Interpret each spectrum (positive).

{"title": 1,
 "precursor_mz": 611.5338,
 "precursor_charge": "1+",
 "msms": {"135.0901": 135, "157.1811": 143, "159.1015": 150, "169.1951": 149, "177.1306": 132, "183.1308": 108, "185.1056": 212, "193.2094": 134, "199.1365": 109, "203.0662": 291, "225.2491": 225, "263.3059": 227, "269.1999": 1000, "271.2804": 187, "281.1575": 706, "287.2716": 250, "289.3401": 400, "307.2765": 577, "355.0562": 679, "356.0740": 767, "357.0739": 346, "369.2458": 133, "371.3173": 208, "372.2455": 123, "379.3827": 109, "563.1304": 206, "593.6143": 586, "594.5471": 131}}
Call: Low-mass fragments fit 135.0901 C8H11N2+. Retention time: 46.6 min.

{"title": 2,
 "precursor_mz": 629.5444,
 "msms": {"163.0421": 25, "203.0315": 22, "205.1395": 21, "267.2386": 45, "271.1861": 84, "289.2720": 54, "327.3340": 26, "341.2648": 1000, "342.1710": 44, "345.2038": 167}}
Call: Tentative composition C41H73O4+. Much of the strong signal is not assigned to this ion. Retention time: 51.5 min.

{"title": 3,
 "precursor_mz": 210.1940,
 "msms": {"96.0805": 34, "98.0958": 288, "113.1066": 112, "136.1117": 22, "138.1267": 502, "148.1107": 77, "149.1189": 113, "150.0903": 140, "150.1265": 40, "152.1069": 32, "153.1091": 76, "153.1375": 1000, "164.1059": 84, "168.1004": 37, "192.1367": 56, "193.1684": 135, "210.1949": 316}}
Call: Likely formula C12H23N3 ([M+H]+, ion C12H24N3+). Confidence 0.85. Retention time: 46.8 min.
Fragment ions: 210.1949 precursor; 193.1684 C12H21N2+ (NH3 lost); 153.1375 C9H17N2+ (C3H7N lost); 150.1265 C10H16N+ (C2H8N2 lost); 149.1189 C10H15N+•; 138.1267 C9H16N+ (C3H8N2 lost); 113.1066 C6H13N2+ (C6H11N lost); 98.0958 C6H12N+ (C6H12N2 lost)

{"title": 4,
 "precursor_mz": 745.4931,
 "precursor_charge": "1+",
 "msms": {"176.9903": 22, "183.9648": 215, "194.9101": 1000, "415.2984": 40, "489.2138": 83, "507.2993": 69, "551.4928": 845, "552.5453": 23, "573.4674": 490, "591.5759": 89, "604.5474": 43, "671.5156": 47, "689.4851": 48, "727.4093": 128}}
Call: Tentative composition C38H75NaO10P+. Retention time: 47.3 min.

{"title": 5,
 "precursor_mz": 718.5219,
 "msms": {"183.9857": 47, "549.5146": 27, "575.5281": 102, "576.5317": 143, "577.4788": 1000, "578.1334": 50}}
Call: Tentative formulas, best first: C39H78NO6P2+ (90% of fragment height). Retention time: 53.3 min.

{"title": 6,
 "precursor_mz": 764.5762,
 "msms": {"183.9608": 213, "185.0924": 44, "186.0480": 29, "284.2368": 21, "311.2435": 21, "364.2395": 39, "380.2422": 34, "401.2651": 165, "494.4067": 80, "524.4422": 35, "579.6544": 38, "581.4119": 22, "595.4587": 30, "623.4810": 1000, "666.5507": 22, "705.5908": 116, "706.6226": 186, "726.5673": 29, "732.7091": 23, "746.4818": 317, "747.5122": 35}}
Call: Tentative composition C41H83NO9P+. This scan alone may not settle the call. Much of the strong signal is not assigned to this ion. Retention time: 46.7 min.

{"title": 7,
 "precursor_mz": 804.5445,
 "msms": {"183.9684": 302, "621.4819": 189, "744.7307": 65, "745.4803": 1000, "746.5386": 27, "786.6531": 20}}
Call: Tentative composition C44H80NNaO8P+. Retention time: 50.2 min.

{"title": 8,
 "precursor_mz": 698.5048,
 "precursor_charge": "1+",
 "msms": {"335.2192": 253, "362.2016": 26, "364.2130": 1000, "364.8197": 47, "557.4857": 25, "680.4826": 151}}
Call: Ion formula C39H73NO7P+; adduct and structure open. Class: Glycerophospholipids. This scan alone may not settle the call. Confidence 0.97. Retention time: 53.8 min.
Fragment ions: 364.2130 C21H33O3P+•; 335.2192 C20H31O4+

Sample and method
Sample origin: Mus musculus
Study design: Lipidomics of mouse lungs during normal postnatal development, comparing post-natal day 7, day 14 and adult animals. Lipid fractions from a modified Folch extraction were analysed by LC-MS/MS.
Sample metadata: method: LC-MS/MS lipidomics, HSS T3 column, Velos Orbitrap, positive mode; strain: C57BL/6J; material: lung
Project: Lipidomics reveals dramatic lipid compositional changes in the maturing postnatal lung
